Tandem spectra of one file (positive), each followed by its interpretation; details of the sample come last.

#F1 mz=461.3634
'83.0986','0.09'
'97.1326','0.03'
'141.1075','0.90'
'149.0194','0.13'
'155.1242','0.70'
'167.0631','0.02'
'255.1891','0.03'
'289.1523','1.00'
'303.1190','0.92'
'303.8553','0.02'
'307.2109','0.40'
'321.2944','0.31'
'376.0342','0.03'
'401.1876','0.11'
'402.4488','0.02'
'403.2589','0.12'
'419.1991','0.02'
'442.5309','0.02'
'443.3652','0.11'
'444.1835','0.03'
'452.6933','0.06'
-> Ion formula probably C29H49O4+. Another ion of the same compound would help confirm this. Some main peaks are unassigned, so the spectrum may be mixed. Eluted at 1842 s.

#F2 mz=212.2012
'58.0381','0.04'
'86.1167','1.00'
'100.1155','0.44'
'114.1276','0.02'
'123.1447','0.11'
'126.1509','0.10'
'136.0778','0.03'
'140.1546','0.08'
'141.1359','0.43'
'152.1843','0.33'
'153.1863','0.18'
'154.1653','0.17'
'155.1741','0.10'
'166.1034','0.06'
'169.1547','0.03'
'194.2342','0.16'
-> Ion formula probably C13H26NO+. Some main peaks are unassigned, so the spectrum may be mixed. Eluted at 1843 s.

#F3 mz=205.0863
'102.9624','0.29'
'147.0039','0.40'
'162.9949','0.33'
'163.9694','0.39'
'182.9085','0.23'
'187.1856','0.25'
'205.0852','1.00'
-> Ion formula probably C12H13O3+. Eluted at 1850 s.

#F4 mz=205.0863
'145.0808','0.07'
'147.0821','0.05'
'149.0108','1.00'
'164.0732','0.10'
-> Ion formula probably C12H13O3+. A better scan would help confirm this. Some main peaks are unassigned, so the spectrum may be mixed. Eluted at 1850 s.

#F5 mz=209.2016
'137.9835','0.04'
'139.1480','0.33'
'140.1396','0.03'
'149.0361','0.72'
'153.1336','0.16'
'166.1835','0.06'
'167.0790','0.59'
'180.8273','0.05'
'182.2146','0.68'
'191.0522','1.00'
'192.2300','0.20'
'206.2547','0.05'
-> Ion formula C13H25N2+; adduct and structure open. A better scan would help confirm this. Some main peaks are unassigned, so the spectrum may be mixed. Eluted at 1851 s.

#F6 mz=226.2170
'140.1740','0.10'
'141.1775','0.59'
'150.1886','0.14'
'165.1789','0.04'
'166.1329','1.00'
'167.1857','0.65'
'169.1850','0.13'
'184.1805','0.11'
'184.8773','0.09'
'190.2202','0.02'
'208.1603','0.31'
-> Ion formula probably C14H28NO+. A better scan would help confirm this. Some main peaks are unassigned, so the spectrum may be mixed. Eluted at 1853 s.

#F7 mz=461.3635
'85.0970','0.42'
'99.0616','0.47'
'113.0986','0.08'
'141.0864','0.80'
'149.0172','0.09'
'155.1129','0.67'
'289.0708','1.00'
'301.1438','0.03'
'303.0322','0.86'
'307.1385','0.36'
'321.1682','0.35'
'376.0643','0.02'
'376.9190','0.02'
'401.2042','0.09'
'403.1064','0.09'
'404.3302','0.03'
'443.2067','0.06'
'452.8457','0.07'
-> Ion formula probably C29H49O4+. Another ion of the same compound would help confirm this. Some main peaks are unassigned, so the spectrum may be mixed. Eluted at 1854 s.

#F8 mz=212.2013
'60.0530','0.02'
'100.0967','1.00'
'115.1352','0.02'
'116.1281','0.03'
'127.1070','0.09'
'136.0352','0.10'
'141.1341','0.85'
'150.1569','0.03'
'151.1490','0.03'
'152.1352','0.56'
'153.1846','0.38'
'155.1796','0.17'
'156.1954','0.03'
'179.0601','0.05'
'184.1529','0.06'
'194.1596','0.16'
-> Ion formula probably C13H26NO+. Some main peaks are unassigned, so the spectrum may be mixed. Eluted at 1855 s.

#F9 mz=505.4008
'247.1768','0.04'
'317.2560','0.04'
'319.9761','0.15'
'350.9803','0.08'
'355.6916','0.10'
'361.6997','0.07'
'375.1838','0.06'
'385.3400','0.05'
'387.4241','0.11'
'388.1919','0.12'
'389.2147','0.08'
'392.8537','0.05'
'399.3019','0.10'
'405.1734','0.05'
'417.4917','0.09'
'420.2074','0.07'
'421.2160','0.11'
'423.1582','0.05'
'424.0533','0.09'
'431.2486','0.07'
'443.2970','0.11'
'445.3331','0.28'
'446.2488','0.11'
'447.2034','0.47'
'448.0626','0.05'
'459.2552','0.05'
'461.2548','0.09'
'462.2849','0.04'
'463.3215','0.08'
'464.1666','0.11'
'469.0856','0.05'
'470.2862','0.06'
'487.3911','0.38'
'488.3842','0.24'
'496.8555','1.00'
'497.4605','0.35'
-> Ion formula probably C30H53N2O4+. A better scan would help confirm this. Eluted at 1859 s.

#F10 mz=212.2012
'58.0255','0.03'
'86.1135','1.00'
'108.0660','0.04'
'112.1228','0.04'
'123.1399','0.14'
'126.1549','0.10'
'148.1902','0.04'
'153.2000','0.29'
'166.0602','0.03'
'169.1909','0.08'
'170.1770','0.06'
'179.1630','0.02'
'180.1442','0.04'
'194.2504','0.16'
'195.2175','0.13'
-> Ion formula probably C13H26NO+. A better scan would help confirm this. Some main peaks are unassigned, so the spectrum may be mixed. Eluted at 1867 s.

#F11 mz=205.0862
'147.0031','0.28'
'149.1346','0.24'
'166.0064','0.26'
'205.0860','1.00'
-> Ion formula probably C12H13O3+. Eluted at 1873 s.

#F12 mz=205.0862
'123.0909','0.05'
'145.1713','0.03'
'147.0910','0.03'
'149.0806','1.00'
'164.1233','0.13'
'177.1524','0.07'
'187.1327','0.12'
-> Ion formula probably C12H13O3+. A better scan would help confirm this. Some main peaks are unassigned, so the spectrum may be mixed. Eluted at 1873 s.

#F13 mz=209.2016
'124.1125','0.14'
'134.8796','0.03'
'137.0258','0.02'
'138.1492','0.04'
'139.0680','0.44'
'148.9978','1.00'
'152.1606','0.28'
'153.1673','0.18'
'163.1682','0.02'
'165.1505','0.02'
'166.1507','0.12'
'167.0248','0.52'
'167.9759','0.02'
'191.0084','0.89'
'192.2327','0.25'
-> Ion formula probably C13H25N2+. A better scan would help confirm this. Some main peaks are unassigned, so the spectrum may be mixed. Eluted at 1874 s.

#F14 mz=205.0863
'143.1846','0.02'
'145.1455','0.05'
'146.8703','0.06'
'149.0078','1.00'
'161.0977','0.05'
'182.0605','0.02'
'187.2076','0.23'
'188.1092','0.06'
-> Ion formula probably C12H13O3+. Some main peaks are unassigned, so the spectrum may be mixed. Eluted at 1885 s.

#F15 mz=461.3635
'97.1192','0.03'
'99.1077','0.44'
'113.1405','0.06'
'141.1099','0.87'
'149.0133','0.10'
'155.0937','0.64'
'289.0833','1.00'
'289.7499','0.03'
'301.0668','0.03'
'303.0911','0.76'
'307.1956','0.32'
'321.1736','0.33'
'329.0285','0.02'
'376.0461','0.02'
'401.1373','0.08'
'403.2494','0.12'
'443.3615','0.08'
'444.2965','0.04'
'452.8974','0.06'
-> Ion formula probably C29H49O4+. Another ion of the same compound would help confirm this. Some main peaks are unassigned, so the spectrum may be mixed. Eluted at 1889 s.

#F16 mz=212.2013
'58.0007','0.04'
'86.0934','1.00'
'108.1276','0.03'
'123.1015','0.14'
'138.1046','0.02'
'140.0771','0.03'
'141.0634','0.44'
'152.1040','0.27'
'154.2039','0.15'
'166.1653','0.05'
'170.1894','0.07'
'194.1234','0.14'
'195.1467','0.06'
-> Ion formula probably C13H26NO+. Some main peaks are unassigned, so the spectrum may be mixed. Eluted at 1890 s.

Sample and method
Organism or sample type: Homo sapiens
Mass spectrometer: LTQ Velos ETD
Preparation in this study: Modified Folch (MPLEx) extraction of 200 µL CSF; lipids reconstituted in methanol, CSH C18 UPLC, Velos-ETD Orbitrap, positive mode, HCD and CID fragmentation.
Method: lipidomics LC-MS/MS positive mode
Clinical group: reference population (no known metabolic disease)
Material: cerebrospinal fluid
Study: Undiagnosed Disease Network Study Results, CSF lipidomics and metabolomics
